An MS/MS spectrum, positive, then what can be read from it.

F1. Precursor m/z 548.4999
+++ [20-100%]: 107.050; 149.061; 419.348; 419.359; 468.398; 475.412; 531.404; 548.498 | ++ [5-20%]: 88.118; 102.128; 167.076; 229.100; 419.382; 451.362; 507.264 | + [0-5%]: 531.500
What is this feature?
Ion formula C35H66NO3+; adduct and structure open. A better scan would help confirm this. Retention time: 11.2 min.

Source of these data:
Sample origin: Homo sapiens
Material: plasma
Time: visit 4
Clinical group: metabolic syndrome
Data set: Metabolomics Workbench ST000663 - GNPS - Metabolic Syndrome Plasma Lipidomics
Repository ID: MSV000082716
